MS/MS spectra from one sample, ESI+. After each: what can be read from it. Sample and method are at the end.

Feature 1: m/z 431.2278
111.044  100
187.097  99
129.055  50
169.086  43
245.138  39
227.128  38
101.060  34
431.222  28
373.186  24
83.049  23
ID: Ion C21H35O9+, likely [M+H]+ of C21H34O9; structure open. (p = 0.82). It comes off at 7.2 min.
Peak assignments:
373.186 C18H29O8+ (C3H6O lost)
245.138 C12H21O5+
227.128 C12H19O4+
187.097 C9H15O4+
169.086 C9H13O3+
129.055 C6H9O3+
111.044 C6H7O2+
101.060 C5H9O2+
83.049 C5H7O+

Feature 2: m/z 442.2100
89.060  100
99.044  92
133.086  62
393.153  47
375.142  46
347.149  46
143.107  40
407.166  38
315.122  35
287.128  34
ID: Low-mass fragments fit 143.107 C8H15O2+, 133.086 C6H13O3+, 99.044 C5H7O2+, 89.060 C4H9O2+. Formula: undetermined. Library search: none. It comes off at 7.3 min.

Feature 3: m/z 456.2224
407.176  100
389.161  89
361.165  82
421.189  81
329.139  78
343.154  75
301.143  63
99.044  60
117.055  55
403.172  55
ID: Ion formula C22H34NO9+; adduct and structure open. It comes off at 7.3 min.

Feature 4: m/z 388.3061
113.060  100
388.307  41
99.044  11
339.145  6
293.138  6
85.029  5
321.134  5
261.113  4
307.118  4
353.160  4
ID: Tentative composition C21H42NO5+. (p = 0.88). It comes off at 7.3 min.
Peak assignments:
388.307 precursor
113.060 C6H9O2+
99.044 C5H7O2+
85.029 C4H5O2+

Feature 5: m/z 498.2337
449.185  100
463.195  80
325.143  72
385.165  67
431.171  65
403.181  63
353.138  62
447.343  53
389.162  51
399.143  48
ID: Tentative composition C24H36NO10+. (p = 0.66). It comes off at 7.3 min.
Peak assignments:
431.171 C23H27O8+ (CH9NO2 lost)
399.143 C22H23O7+ (C2H13NO3 lost)
385.165 C22H25O6+
353.138 C21H21O5+

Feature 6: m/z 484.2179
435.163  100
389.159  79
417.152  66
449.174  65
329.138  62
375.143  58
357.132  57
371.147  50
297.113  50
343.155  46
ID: Ion C23H34NO10+, likely [M+NH4]+ of C23H30O10; structure open. It comes off at 7.4 min.

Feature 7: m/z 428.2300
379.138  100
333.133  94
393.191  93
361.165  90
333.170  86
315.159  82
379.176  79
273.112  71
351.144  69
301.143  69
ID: Ion C21H34NO8+, likely [M+NH4]+ of C21H30O8; structure open. (p = 0.98). It comes off at 7.4 min.
Peak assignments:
393.191 C21H29O7+ (H2O + NH3 lost)
379.176 C20H27O7+ (CH7NO lost)
361.165 C20H25O6+ (CH9NO2 lost)
351.144 C18H23O7+ (C3H11NO lost)
333.170 C19H25O5+ (C2H9NO3 lost)
333.133 C18H21O6+ (C3H13NO2 lost)
315.159 C19H23O4+
301.143 C18H21O4+

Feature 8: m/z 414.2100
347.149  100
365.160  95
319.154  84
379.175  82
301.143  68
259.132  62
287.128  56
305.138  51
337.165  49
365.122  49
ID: Formula: undetermined. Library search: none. It comes off at 7.4 min.

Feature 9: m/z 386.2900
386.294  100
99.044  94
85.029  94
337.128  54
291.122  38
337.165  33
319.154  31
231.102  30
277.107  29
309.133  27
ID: Low-mass fragments fit 99.044 C5H7O2+, 85.029 C4H5O2+. Formula: undetermined. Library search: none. It comes off at 7.5 min.

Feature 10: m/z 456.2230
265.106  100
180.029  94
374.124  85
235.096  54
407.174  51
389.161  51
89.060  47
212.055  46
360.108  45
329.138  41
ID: Ion formula C22H34NO9+; adduct and structure open. (p = 0.99). It comes off at 7.6 min.
Peak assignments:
389.161 C21H25O7+ (CH9NO2 lost)
329.138 C19H21O5+
235.096 C13H15O4+
212.055 C9H10NO5+
180.029 C8H6NO4+
89.060 C4H9O2+

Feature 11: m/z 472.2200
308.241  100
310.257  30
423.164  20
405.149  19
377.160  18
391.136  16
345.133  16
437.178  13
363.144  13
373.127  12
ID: Formula: undetermined. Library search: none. It comes off at 7.6 min.

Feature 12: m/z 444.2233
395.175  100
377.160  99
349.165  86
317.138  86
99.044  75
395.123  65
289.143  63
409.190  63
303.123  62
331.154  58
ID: Ion formula C21H34NO9+; adduct and structure open. (p = 1.00). It comes off at 7.6 min.
Peak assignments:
377.160 C20H25O7+ (CH9NO2 lost)
349.165 C19H25O6+ (C2H9NO3 lost)
331.154 C19H23O5+
317.138 C18H21O5+
99.044 C5H7O2+

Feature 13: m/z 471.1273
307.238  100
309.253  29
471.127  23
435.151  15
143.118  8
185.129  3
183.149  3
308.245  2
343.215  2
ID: Mass differences fit HCl to 435.151. Low-mass fragments fit 143.118 C7H15N2O+. Formula: undetermined. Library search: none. It comes off at 7.7 min.

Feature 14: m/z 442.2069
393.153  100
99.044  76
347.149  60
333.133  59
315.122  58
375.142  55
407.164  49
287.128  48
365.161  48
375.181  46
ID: Ion C21H32NO9+, likely [M+NH4]+ of C21H28O9; structure open. (p = 0.96). It comes off at 7.7 min.
Peak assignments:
365.161 C19H25O7+ (C2H7NO2 lost)
347.149 C19H23O6+ (C2H9NO3 lost)
333.133 C18H21O6+
315.122 C18H19O5+
99.044 C5H7O2+

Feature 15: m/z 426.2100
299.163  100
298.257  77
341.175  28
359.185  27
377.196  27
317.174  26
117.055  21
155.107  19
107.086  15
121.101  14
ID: Ion formula C19H33NNaO8+; adduct and structure open. This ion alone may not settle the call. It comes off at 7.9 min.

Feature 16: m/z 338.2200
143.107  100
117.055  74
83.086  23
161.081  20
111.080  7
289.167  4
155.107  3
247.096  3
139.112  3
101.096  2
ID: Low-mass fragments fit 143.107 C8H15O2+, 117.055 C5H9O3+, 111.080 C7H11O+, 83.086 C6H11+. Formula: undetermined. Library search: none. It comes off at 7.9 min.

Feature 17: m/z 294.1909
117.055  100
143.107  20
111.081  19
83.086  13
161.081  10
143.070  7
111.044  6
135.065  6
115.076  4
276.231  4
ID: Ion C13H28NO6+, likely [M+NH4]+ of C13H24O6; structure open. A better scan would help confirm this. (p = 0.78). It comes off at 8.0 min.
Peak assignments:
161.081 C7H13O4+
143.107 C8H15O2+
143.070 C7H11O3+
135.065 C5H11O4+
117.055 C5H9O3+
115.076 C6H11O2+
111.081 C7H11O+
111.044 C6H7O2+
83.086 C6H11+

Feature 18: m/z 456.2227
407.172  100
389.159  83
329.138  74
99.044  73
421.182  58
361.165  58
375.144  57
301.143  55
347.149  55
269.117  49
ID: Ion C22H34NO9+, likely [M+NH4]+ of C22H30O9; structure open. (p = 0.91). It comes off at 8.1 min.
Peak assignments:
389.159 C21H25O7+ (CH9NO2 lost)
375.144 C20H23O7+ (C2H11NO2 lost)
361.165 C20H25O6+ (C2H9NO3 lost)
347.149 C19H23O6+
329.138 C19H21O5+
99.044 C5H7O2+

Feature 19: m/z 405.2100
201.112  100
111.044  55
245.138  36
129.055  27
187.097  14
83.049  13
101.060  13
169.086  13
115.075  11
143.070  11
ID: Low-mass fragments fit 169.086 C9H13O3+, 143.070 C7H11O3+, 129.055 C6H9O3+, 115.075 C6H11O2+, 111.044 C6H7O2+, 101.060 C5H9O2+, 83.049 C5H7O+. Formula: undetermined. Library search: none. It comes off at 8.2 min.

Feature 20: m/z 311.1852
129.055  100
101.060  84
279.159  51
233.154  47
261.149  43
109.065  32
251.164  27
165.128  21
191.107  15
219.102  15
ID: Ion C17H27O5+, likely [M+H]+ of C17H26O5; structure open. (p = 0.80). It comes off at 8.9 min.
Peak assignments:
279.159 C16H23O4+ (CH4O lost)
261.149 C16H21O3+ (CH6O2 lost)
251.164 C15H23O3+ (C2H4O2 lost)
233.154 C15H21O2+ (C2H6O3 lost)
191.107 C12H15O2+
165.128 C11H17O+
129.055 C6H9O3+
109.065 C7H9O+
101.060 C5H9O2+

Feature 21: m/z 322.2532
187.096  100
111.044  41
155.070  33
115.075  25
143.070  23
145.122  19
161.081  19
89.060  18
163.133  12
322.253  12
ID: Low-mass fragments fit 145.122 C8H17O2+, 115.075 C6H11O2+, 111.044 C6H7O2+, 89.060 C4H9O2+. Formula: undetermined. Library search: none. It comes off at 9.3 min.

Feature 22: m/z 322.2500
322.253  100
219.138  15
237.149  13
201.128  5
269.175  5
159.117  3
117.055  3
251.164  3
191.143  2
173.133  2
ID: Low-mass fragments fit 173.133 C13H17+, 159.117 C12H15+, 117.055 C5H9O3+. Formula: undetermined. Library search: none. It comes off at 9.5 min.

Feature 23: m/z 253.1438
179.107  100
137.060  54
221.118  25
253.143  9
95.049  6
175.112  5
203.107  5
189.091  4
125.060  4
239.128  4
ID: Ion C14H21O4+, likely [M+H]+ of C14H20O4; structure open. (p = 0.90). It comes off at 9.6 min.
Peak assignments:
253.143 precursor
221.118 C13H17O3+ (CH4O lost)
203.107 C13H15O2+ (CH6O2 lost)
179.107 C11H15O2+ (C3H6O2 lost)
175.112 C12H15O+ (C2H6O3 lost)
137.060 C8H9O2+
95.049 C6H7O+

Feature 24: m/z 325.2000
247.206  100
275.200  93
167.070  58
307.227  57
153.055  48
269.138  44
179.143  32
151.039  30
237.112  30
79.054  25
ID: Ion C18H29O5+, likely [M+H]+ of C18H28O5; structure open. (p = 0.79). It comes off at 9.9 min.
Peak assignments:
269.138 C14H21O5+ (C4H8 lost)
247.206 C17H27O+ (CH2O4 lost)
237.112 C13H17O4+ (C5H12O lost)
179.143 C12H19O+
167.070 C9H11O3+
153.055 C8H9O3+
151.039 C8H7O3+
79.054 C6H7+

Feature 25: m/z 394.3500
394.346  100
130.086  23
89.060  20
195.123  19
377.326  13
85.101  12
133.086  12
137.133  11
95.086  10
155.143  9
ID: Low-mass fragments fit 155.143 C10H19O+, 137.133 C10H17+, 133.086 C6H13O3+, 130.086 C6H12NO2+, 95.086 C7H11+, 89.060 C4H9O2+, 85.101 C6H13+. Formula: undetermined. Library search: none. It comes off at 10.8 min.

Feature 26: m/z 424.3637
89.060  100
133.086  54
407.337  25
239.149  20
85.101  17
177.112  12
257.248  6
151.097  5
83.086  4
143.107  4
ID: [M+NH4]+ of C22H46O6; probably Laureth-5, CCCCCCCCCCCCOCCOCCOCCOCCOCCO or a near isomer. Class: Organooxygen compounds. (p = 0.82). It comes off at 10.9 min.
Ranked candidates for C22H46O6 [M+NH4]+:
Laureth-5, CCCCCCCCCCCCOCCOCCOCCOCCOCCO 0.82
other 0.18
Peak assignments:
407.337 C22H47O6+ (NH3 lost)
239.149 C10H23O6+
151.097 C6H15O4+
85.101 C6H13+

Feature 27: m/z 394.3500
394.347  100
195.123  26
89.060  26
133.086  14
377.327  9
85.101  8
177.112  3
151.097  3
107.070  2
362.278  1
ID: Low-mass fragments fit 151.097 C6H15O4+, 133.086 C6H13O3+, 107.070 C4H11O3+, 89.060 C4H9O2+, 85.101 C6H13+. Formula: undetermined. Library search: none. It comes off at 11.0 min.

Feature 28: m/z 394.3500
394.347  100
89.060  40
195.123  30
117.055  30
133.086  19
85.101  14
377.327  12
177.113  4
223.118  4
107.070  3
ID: Low-mass fragments fit 133.086 C6H13O3+, 117.055 C5H9O3+, 107.070 C4H11O3+, 89.060 C4H9O2+, 85.101 C6H13+. Formula: undetermined. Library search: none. It comes off at 11.0 min.

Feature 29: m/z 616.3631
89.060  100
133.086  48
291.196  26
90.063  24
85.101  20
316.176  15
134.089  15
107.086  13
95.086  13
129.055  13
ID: Low-mass fragments fit 133.086 C6H13O3+, 129.055 C6H9O3+, 107.086 C8H11+, 95.086 C7H11+, 89.060 C4H9O2+, 85.101 C6H13+. Formula: undetermined. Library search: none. It comes off at 11.1 min.

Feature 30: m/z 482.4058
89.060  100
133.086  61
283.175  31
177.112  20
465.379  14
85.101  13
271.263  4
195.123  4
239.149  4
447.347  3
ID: Ion C25H56NO7+, likely [M+NH4]+ of C25H52O7; structure open. (p = 0.87). It comes off at 11.1 min.
Ranked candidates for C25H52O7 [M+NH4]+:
CCCCCCCCCCCCCOCCOCCOCCOCCOCCOCCO 0.27
CCCCCCCCCCCC(C)OCCOCCOCCOCCOCCOCCO (in silico) 0.08
other 0.65
Peak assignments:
465.379 C25H53O7+ (NH3 lost)
283.175 C12H27O7+
85.101 C6H13+

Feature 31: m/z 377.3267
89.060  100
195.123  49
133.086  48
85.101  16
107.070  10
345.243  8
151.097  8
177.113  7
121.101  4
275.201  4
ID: [M+H]+ of C21H44O5; a weak lead is 2-[2-[2-(2-tridecoxyethoxy)ethoxy]ethoxy]ethanol, CCCCCCCCCCCCCOCCOCCOCCOCCO or something close to it. Class: Organooxygen compounds. (p = 0.62). It comes off at 11.1 min.
Ranked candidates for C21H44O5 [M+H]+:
2-[2-[2-(2-tridecoxyethoxy)ethoxy]ethoxy]ethanol, CCCCCCCCCCCCCOCCOCCOCCOCCO 0.62
other 0.38
Peak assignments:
195.123 C8H19O5+
151.097 C6H15O4+
121.101 C9H13+
107.070 C4H11O3+
85.101 C6H13+

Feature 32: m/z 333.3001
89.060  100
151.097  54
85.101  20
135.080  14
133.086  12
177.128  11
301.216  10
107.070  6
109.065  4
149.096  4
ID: [M+H]+ of C19H40O4; a weak lead is 2-[2-(2-tridecoxyethoxy)ethoxy]ethanol, CCCCCCCCCCCCCOCCOCCOCCO or something close to it. (p = 0.59). It comes off at 11.1 min.
Ranked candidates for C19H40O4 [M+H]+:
2-[2-(2-tridecoxyethoxy)ethoxy]ethanol, CCCCCCCCCCCCCOCCOCCOCCO 0.59
2-[2-[2-(11-methyldodecoxy)ethoxy]ethoxy]ethanol, CC(C)CCCCCCCCCCOCCOCCOCCO 0.04
other 0.37
Peak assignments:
151.097 C6H15O4+
107.070 C4H11O3+
85.101 C6H13+

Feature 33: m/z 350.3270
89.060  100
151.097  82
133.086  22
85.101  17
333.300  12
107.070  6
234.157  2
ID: [M+NH4]+ of C19H40O4; a weak lead is 2-[2-(2-tridecoxyethoxy)ethoxy]ethanol, CCCCCCCCCCCCCOCCOCCOCCO or something close to it. Class: Organooxygen compounds. (p = 0.56). It comes off at 11.1 min.
Ranked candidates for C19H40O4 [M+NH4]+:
2-[2-(2-tridecoxyethoxy)ethoxy]ethanol, CCCCCCCCCCCCCOCCOCCOCCO 0.56
2-[2-[2-(11-methyldodecoxy)ethoxy]ethoxy]ethanol, CC(C)CCCCCCCCCCOCCOCCOCCO 0.07
other 0.37
Peak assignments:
333.300 C19H41O4+ (NH3 lost)
151.097 C6H15O4+
107.070 C4H11O3+
85.101 C6H13+

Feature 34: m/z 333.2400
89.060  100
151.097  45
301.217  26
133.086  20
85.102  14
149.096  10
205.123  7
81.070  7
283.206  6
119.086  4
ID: Tentative composition C21H33O3+. (p = 0.80). It comes off at 11.1 min.
Peak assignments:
301.217 C20H29O2+ (CH4O lost)
283.206 C20H27O+ (CH6O2 lost)
205.123 C13H17O2+
149.096 C10H13O+
85.102 C6H13+
81.070 C6H9+

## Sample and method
Source given for the study: environmental samples
MS platform: Q Exactive
Extract: solid-phase extraction (PPL)
Setting: coral reef, Moorea
Material: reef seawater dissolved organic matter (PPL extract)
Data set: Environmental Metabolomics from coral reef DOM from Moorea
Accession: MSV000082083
